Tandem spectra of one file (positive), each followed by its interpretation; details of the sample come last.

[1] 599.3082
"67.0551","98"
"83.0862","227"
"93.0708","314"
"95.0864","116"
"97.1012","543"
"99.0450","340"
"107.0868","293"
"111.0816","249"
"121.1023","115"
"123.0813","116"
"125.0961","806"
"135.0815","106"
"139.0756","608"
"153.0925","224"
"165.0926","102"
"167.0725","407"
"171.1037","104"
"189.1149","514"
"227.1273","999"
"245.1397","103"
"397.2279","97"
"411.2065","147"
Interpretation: Likely formula C30H46O12 ([M+H]+, ion C30H47O12+). RT 264 s.
Annotated peaks: 245.1397 C12H21O5+ | 227.1273 C12H19O4+ | 139.0756 C8H11O2+ | 135.0815 C9H11O+ | 125.0961 C8H13O+ | 123.0813 C8H11O+ | 121.1023 C9H13+ | 111.0816 C7H11O+ | 107.0868 C8H11+ | 99.0450 C5H7O2+ | 97.1012 C7H13+ | 95.0864 C7H11+ | 93.0708 C7H9+ | 83.0862 C6H11+ | 67.0551 C5H7+

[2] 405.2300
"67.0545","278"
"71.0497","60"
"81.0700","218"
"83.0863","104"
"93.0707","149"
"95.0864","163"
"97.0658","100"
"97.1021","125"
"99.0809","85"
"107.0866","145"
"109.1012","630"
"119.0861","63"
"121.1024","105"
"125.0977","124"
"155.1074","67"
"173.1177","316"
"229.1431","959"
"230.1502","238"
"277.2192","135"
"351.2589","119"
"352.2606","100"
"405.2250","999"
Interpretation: Candidate ion formulas, none certain: C20H37O6S+ (88% of fragment height). Fragments with one fitting formula: 121.1024 C9H13+, 119.0861 C9H11+, 109.1012 C8H13+, 107.0866 C8H11+, 97.1021 C7H13+, 97.0658 C6H9O+, 95.0864 C7H11+, 93.0707 C7H9+, 83.0863 C6H11+, 81.0700 C6H9+, 67.0545 C5H7+. RT 271 s.

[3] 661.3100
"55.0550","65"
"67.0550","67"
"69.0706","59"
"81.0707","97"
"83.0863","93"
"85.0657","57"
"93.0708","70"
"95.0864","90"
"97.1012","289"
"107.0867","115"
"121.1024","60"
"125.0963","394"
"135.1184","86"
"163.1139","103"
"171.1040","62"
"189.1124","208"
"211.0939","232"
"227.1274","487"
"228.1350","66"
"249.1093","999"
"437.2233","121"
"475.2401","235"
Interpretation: Fragments with one fitting formula: 121.1024 C9H13+, 107.0867 C8H11+, 97.1012 C7H13+, 95.0864 C7H11+, 93.0708 C7H9+, 85.0657 C5H9O+, 83.0863 C6H11+, 81.0707 C6H9+, 69.0706 C5H9+, 67.0550 C5H7+, 55.0550 C4H7+. RT 298 s.

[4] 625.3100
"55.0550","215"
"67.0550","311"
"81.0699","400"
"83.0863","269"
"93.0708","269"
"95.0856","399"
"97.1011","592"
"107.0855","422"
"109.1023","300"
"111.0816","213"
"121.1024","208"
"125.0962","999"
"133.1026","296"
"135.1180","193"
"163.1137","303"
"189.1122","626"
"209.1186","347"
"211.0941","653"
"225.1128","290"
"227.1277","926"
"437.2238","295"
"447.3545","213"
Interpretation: Fragments with one fitting formula: 135.1180 C10H15+, 121.1024 C9H13+, 111.0816 C7H11O+, 109.1023 C8H13+, 107.0855 C8H11+, 97.1011 C7H13+, 95.0856 C7H11+, 93.0708 C7H9+, 83.0863 C6H11+, 81.0699 C6H9+, 67.0550 C5H7+, 55.0550 C4H7+. RT 299 s.

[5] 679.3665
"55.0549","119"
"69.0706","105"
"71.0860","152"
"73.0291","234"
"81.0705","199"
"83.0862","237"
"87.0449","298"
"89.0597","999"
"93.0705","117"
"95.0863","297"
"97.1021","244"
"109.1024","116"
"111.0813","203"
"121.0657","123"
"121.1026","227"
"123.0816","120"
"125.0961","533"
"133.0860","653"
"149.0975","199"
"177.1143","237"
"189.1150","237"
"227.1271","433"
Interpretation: Fragments with one fitting formula: 123.0816 C8H11O+, 121.0657 C8H9O+, 111.0813 C7H11O+, 109.1024 C8H13+, 97.1021 C7H13+, 95.0863 C7H11+, 93.0705 C7H9+, 89.0597 C4H9O2+, 87.0449 C4H7O2+, 83.0862 C6H11+, 81.0705 C6H9+, 73.0291 C3H5O2+, 71.0860 C5H11+, 69.0706 C5H9+, 55.0549 C4H7+. RT 301 s.

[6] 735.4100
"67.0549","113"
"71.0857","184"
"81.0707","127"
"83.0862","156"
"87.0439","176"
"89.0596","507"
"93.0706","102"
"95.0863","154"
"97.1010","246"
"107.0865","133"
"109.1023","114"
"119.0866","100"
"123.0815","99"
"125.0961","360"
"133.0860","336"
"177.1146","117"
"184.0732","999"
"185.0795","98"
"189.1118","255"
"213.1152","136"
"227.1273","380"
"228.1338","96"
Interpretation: Fragments with one fitting formula: 123.0815 C8H11O+, 119.0866 C9H11+, 109.1023 C8H13+, 107.0865 C8H11+, 97.1010 C7H13+, 95.0863 C7H11+, 93.0706 C7H9+, 89.0596 C4H9O2+, 87.0439 C4H7O2+, 83.0862 C6H11+, 81.0707 C6H9+, 71.0857 C5H11+, 67.0549 C5H7+. RT 311 s.

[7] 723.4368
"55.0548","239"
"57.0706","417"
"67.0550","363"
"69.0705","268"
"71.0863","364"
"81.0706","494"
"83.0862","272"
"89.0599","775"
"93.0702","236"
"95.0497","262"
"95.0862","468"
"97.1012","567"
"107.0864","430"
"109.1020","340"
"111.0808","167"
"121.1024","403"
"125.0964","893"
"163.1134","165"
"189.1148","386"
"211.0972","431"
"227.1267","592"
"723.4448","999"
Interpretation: Fragments with one fitting formula: 121.1024 C9H13+, 109.1020 C8H13+, 107.0864 C8H11+, 97.1012 C7H13+, 95.0862 C7H11+, 93.0702 C7H9+, 89.0599 C4H9O2+, 83.0862 C6H11+, 81.0706 C6H9+, 71.0863 C5H11+, 69.0705 C5H9+, 67.0550 C5H7+, 57.0706 C4H9+, 55.0548 C4H7+. RT 329 s.

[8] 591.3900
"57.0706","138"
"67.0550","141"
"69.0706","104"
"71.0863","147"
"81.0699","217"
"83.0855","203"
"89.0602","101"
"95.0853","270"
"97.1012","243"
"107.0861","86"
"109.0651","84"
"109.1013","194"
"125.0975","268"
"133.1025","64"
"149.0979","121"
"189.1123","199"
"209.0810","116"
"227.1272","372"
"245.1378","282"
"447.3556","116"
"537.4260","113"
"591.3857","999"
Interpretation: Tentative composition C32H56NaO8+. This spectrum alone may not be enough to confirm it. RT 333 s.
Annotated peaks: 591.3857 C32H56NaO8+ (precursor) | 209.0810 C11H13O4+ | 189.1123 C9H17O4+ | 133.1025 C10H13+ | 109.1013 C8H13+ | 109.0651 C7H9O+ | 107.0861 C8H11+ | 97.1012 C7H13+ | 95.0853 C7H11+ | 83.0855 C6H11+ | 81.0699 C6H9+ | 71.0863 C5H11+ | 69.0706 C5H9+ | 67.0550 C5H7+ | 57.0706 C4H9+

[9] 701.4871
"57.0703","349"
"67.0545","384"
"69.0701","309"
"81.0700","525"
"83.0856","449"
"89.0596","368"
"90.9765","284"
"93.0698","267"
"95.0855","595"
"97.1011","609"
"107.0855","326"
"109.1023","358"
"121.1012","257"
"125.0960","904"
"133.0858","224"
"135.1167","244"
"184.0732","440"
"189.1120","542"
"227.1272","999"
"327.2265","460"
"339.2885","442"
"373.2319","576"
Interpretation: Fragments with one fitting formula: 135.1167 C10H15+, 121.1012 C9H13+, 109.1023 C8H13+, 107.0855 C8H11+, 97.1011 C7H13+, 95.0855 C7H11+, 93.0698 C7H9+, 89.0596 C4H9O2+, 83.0856 C6H11+, 81.0700 C6H9+, 69.0701 C5H9+, 67.0545 C5H7+, 57.0703 C4H9+. RT 333 s.

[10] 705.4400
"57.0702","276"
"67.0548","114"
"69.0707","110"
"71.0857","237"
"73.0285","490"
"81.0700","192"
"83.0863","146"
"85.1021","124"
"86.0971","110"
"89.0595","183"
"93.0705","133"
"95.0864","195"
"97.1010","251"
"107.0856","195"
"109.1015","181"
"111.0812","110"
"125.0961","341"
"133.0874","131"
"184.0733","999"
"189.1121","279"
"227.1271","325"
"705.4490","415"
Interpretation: Fragments with one fitting formula: 109.1015 C8H13+, 107.0856 C8H11+, 97.1010 C7H13+, 95.0864 C7H11+, 93.0705 C7H9+, 89.0595 C4H9O2+, 86.0971 C5H12N+, 85.1021 C6H13+, 83.0863 C6H11+, 81.0700 C6H9+, 73.0285 C3H5O2+, 71.0857 C5H11+, 69.0707 C5H9+, 67.0548 C5H7+, 57.0702 C4H9+. RT 333 s.

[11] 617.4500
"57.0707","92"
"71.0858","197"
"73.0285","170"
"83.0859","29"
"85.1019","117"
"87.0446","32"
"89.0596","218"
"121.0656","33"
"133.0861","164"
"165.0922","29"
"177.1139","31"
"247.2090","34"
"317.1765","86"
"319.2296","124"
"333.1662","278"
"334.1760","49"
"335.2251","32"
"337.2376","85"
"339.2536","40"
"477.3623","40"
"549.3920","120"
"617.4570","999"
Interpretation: Fragments with one fitting formula: 121.0656 C8H9O+, 89.0596 C4H9O2+, 87.0446 C4H7O2+, 85.1019 C6H13+, 83.0859 C6H11+, 73.0285 C3H5O2+, 71.0858 C5H11+, 57.0707 C4H9+. RT 353 s.

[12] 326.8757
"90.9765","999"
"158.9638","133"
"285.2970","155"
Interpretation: Reads as salt cluster ion (C2H6O6Cl2Na4K+). RT 358 s.

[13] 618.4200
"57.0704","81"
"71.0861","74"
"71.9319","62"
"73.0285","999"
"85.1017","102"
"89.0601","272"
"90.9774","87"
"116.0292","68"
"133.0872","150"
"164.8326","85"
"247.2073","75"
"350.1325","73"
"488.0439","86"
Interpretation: Likely formula C32H56O10 ([M+NH4]+, ion C32H60NO10+). RT 431 s.
Annotated peaks: 247.2073 C17H27O+ | 133.0872 C6H13O3+ | 89.0601 C4H9O2+ | 85.1017 C6H13+ | 73.0285 C3H5O2+ | 71.0861 C5H11+ | 57.0704 C4H9+
Ranked candidates for C32H56O10 [M+NH4]+: CCCCCCCCCc1ccc(OCCOCCOCCOCCOCCOCCOCCOCCOC=O)cc1 (in silico) (16%) | CCCCCCCCCc1ccc(OCCOCCOCCOCCOCCOCCOCCOCCC(=O)O)cc1 (12%) | CCCCCCCCCc1ccc(OCCOCCOCCOCCOCCOCCOCCOCC(=O)OC)cc1 (5%) | none of these (67%)

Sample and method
Species: Homo sapiens
Acquired on: Q Exactive
Study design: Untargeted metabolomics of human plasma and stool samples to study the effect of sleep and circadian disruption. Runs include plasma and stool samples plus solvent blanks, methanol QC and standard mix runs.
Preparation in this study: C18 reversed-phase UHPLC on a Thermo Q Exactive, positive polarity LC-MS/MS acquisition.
Material: feces
Method: C18 RP-UHPLC, positive mode, Q Exactive
Dataset: ONR HumanStudy
Accession: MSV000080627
